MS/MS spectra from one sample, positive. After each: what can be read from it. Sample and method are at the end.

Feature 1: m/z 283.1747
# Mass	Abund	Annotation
45.0341	100	C2H5O+
87.0432	2
89.0598	45	C4H9O2+
95.0857	3
116.1042	5
123.0824	7
124.0761	2
133.0847	19
145.1072	6
177.0873	14
182.1550	5
197.1558	3
219.1731	4
228.0432	4
232.0943	3
241.0959	4
Annotation: [M+H]+ of C12H26O7; best candidate, uncertain: Hexaethylene glycol, OCCOCCOCCOCCOCCOCCO. The call may need more than this one scan. Retention time: 8.7 min.
Candidates for C12H26O7 [M+H]+, with the chance of each: Hexaethylene glycol, OCCOCCOCCOCCOCCOCCO, p=0.57; not listed, p=0.43

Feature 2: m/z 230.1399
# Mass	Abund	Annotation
57.0690	7	C4H9+
66.0329	3	C4H4N+
82.0657	8	C5H8N+
85.0265	2
107.0587	18
116.0530	2
116.0705	6
124.0356	3
124.0873	39	C6H10N3+
148.0799	3
149.0815	18	C7H9N4+ (loss of C5H7N)
150.8205	1
155.1260	4
172.0849	2
189.1157	14
198.0862	3
212.2356	4
230.1402	100	C12H16N5+ precursor
Annotation: Best ion formula, uncertain: C12H16N5+. The call may need more than this one scan. Retention time: 8.8 min.

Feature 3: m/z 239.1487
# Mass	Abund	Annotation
45.0340	100	C2H5O+
89.0605	32	C4H9O2+
91.0536	4
95.0457	2
191.0379	3
Annotation: C10H23O6+; most likely C10H22O6 as [M+H]+. No structure assigned. A better scan would help confirm this. Retention time: 8.8 min.
Candidates for C10H22O6 [M+H]+, with the chance of each: pentaethylene glycol, OCCOCCOCCOCCOCCO, p=0.46; not listed, p=0.54

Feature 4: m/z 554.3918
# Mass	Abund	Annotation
59.0599	9	C2H7N2+
60.0804	4	C3H10N+
104.1056	16
184.0728	25	C5H15NO4P+
185.0824	2
222.1907	3
399.3271	3
478.3272	11	C24H49NO6P+ (loss of C2H8N2O)
496.3402	100	C24H51NO7P+ (loss of C2H6N2)
497.3420	15
Annotation: Best ion formula, uncertain: C26H57N3O7P+. Retention time: 8.9 min.

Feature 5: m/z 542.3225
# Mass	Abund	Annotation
43.0195	2
59.0613	3
86.0967	8	C5H12N+
104.1069	100	C5H14NO+
124.9981	4
130.1565	3
146.9797	5
177.1085	2
184.0741	67	C5H15NO4P+
185.0731	4
206.0110	3
258.1082	3
303.2459	2
457.2251	2
483.2475	42	C25H40O7P+ (loss of C3H9N)
484.2420	3
524.3069	5
542.3206	71	C28H49NO7P+ precursor
Annotation: Probably LPC 20:5, C28H48NO7P, as [M+H]+. Retention time: 8.9 min.

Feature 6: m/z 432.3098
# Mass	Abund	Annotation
43.0540	10	C3H7+
45.0333	16	C2H5O+
76.0389	13	C2H6NO2+
89.0581	12
95.0849	7	C7H11+
97.0630	12
109.1016	13	C8H13+
117.0906	7	C6H13O2+
119.0852	51	C9H11+
121.0991	8
133.0852	12
133.1012	9	C10H13+
135.0815	17
135.1172	8	C10H15+
147.1170	12	C11H15+
158.0815	35	C7H12NO3+
161.1345	9
163.1111	10	C11H15O+
163.1496	10
175.1496	15
177.1187	13
183.1173	20	C14H15+
203.1400	17
214.1445	7	C11H20NO3+
215.1809	9
227.1717	9
229.1526	12
239.1801	12	C18H23+
260.1622	8
278.1734	10	C16H24NO3+
285.1304	14
321.2582	19	C24H33+
332.2225	8	C20H30NO3+
339.2668	48	C24H35O+ (loss of C2H7NO3)
414.3002	100	C26H40NO3+ (loss of H2O)
415.3066	19	C26H41NO3+•
Annotation: [M+H-H2O]+ of C26H43NO5; probably Glycoursodeoxycholic acid, CC(CCC(=O)NCC(=O)O)C1CCC2C3C(O)CC4CC(O)CCC4(C)C3CCC12C or a near isomer. Retention time: 9.0 min.
Candidates for C26H43NO5 [M+H-H2O]+, with the chance of each: glycodeoxycholic acid, CC(CCC(=O)NCC(=O)O)C1CCC2C3CCC4CC(O)CCC4(C)C3CC(O)C12C, p=0.30; Glycoursodeoxycholic acid, CC(CCC(=O)NCC(=O)O)C1CCC2C3C(O)CC4CC(O)CCC4(C)C3CCC12C, p=0.10; Glycohyodeoxycholic acid, CC(CCC(=O)NCC(=O)O)C1CCC2C3CC(O)C4CC(O)CCC4(C)C3CCC12C, p=0.04; not listed, p=0.56

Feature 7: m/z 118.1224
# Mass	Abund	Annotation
44.0501	61	C2H6N+ (loss of C4H10O)
45.0340	16	C2H5O+ (loss of C4H11N)
46.0649	5	C2H8N+ (loss of C4H8O)
58.0650	71	C3H8N+ (loss of C3H8O)
59.0732	100
72.0809	44	C4H10N+ (loss of C2H6O)
74.0960	15	C4H12N+ (loss of C2H4O)
91.0532	6
100.1119	29	C6H14N+ (loss of H2O)
118.1211	14
Annotation: Likely N,N-Diethylethanolamine, CCN(CC)CCO (C6H15NO, [M+H]+). Retention time: 9.3 min.
Candidates for C6H15NO [M+H]+, with the chance of each: N,N-Diethylethanolamine, CCN(CC)CCO, p=0.80; not listed, p=0.20

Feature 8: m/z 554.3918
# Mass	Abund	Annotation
45.0446	4
59.0597	3
89.0584	3
104.1066	34	C5H14NO+
124.9994	3
184.0725	31
258.1053	2
341.1772	2
419.2505	2
478.3269	9	C24H49NO6P+ (loss of C2H8N2O)
496.3395	100	C24H51NO7P+ (loss of C2H6N2)
497.3426	22
Annotation: Best ion formula, uncertain: C26H57N3O7P+. Retention time: 9.5 min.

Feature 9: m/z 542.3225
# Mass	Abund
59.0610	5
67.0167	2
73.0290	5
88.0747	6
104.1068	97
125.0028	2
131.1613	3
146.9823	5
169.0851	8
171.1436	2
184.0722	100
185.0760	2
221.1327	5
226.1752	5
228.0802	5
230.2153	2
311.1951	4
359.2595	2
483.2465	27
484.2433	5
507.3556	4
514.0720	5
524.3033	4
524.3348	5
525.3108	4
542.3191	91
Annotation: Low-mass fragments fit 104.1068 C5H14NO+, 88.0747 C4H10NO+, 73.0290 C3H5O2+. Commonly read as 104.1068 (choline), though other structures fit. No confident formula. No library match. Retention time: 9.5 min.

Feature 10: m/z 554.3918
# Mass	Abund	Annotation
97.0648	3
104.1068	35	C5H14NO+
133.0836	3
152.0891	5
160.0764	3
184.0730	71	C5H15NO4P+
419.2486	3
478.3230	6
479.3433	3
496.3402	100	C24H51NO7P+ (loss of C2H6N2)
496.4185	3
497.3430	19
Annotation: C26H57N3O7P+; most likely C26H53N2O7P as [M+NH4]+. No structure assigned. Retention time: 10.0 min.

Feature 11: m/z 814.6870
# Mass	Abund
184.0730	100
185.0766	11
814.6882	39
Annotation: Probably SM 42:2;O2, C47H93N2O6P, as [M+H]+. The selected precursor is its M+1 isotope peak. Retention time: 10.1 min.

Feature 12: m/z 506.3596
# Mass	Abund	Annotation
57.0694	10	C4H9+
60.0808	10	C3H10N+
71.0717	4
73.0265	2
83.0859	4	C6H11+
86.0963	31	C5H12N+
104.1068	98	C5H14NO+
162.9545	5
181.0268	11	C5H10O5P+
184.0720	7	C5H15NO4P+
240.1008	5
268.2619	3
329.9657	3
446.4073	4
506.3603	100	C26H53NO6P+ precursor
Annotation: Probably LPC O-18:2, C26H52NO6P, as [M+H]+. Retention time: 10.3 min.

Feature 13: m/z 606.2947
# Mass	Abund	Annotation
56.0495	2
71.0697	5
86.0965	11	C5H12N+
104.1067	67	C5H14NO+
104.1446	2
105.1102	8
112.8954	4
148.1121	7	C10H14N+
162.9561	4	C2H5KO4P+
184.0739	3
301.1521	8
441.1910	5
532.2867	4
543.7129	2
547.2213	74	C27H41KO7P+ (loss of C3H9N)
548.2200	14
606.2952	100	C30H50KNO7P+ precursor
Annotation: Tentatively the lipid LPC 22:6 (C30H50NO7P, [M+K]+). This ion alone may not settle the call. Retention time: 10.6 min.

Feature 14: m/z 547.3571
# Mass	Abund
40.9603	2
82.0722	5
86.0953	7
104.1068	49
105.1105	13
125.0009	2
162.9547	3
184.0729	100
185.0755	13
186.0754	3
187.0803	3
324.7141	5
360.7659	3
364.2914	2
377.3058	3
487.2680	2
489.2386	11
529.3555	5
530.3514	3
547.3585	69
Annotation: Tentatively the lipid LPC 20:3 (C28H52NO7P, [M+H]+). The selected precursor is its M+1 isotope peak. Retention time: 10.6 min.

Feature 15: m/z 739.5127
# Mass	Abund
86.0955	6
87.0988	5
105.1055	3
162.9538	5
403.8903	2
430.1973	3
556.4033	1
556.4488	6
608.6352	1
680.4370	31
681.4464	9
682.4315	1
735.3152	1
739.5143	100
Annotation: Neutral losses: C3H9N to 680.4370. Low-mass fragments fit 86.0955 C5H12N+. Commonly read as 86.0955 (leucine or isoleucine immonium), though other structures fit. No confident formula. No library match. Retention time: 11.2 min.

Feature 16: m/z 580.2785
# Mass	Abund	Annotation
56.0486	7	C3H6N+
104.1075	100	C5H14NO+
106.0807	12
162.9539	18
258.1106	3
262.7533	4
345.9107	6
409.1796	5
504.3425	6
521.2051	64	C25H39KO7P+ (loss of C3H9N)
521.3322	9
521.4997	6
522.2086	11
522.3599	7
522.6913	2
563.0101	4
580.2830	77	C28H48KNO7P+ precursor
Annotation: Tentatively the lipid LPC 20:5 (C28H48NO7P, [M+K]+). This ion alone may not settle the call. Retention time: 11.3 min.

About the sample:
Source: Homo sapiens
Mass spectrometer: 6545 Q-TOF LC/MS
Dose: 10 uL injection
Project: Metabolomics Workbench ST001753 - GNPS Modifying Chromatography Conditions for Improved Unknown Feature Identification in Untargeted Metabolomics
